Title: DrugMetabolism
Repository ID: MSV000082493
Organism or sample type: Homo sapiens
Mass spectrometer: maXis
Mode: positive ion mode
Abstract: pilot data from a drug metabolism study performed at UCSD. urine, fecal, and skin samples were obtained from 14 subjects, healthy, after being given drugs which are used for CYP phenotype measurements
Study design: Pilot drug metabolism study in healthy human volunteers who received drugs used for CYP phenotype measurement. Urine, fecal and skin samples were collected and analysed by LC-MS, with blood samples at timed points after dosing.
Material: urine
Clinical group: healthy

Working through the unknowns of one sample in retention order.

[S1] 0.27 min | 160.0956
> 30 %: 160.0959 [C7H14NO3+ precursor]
5–30 %: 101.0578 [C5H9O2+ loss of C2H5NO]
≤ 5 %: 144.0641 [C6H10NO3+ loss of CH4] 116.0432 119.0310 130.0248 83.0471 [C5H7O+ loss of C2H7NO2] 102.0597 127.0369 84.0755 135.9429
Annotation: C7H14NO3+; most likely C7H13NO3 as [M+H]+. No structure assigned. Estimated probability 0.70.
Possible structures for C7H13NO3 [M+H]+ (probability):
C2:0 N-Acyl 5-aminovaleric acid, CC(=O)NCCCCC(=O)O 0.30
not listed 0.70

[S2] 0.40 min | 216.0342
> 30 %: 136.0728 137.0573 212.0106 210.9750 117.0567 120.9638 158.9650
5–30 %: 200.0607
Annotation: Ion formula C8H10NO4S+; adduct and structure open. Possibly formed in the source.

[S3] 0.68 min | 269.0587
> 30 %: 180.0106 [C8H6NO2S+ loss of C3H7NO2]
5–30 %: 182.0013 154.9401 156.9644 245.9252 180.9771 181.9425 250.8834 181.0118 213.9734 242.0219
≤ 5 %: 252.0279 153.0727 [C9H13S+ loss of C2N2O4] 208.0319 226.9534 244.9893
Annotation: Best ion formula, uncertain: C11H13N2O4S+. This scan alone may not settle the call. Estimated probability 0.90.
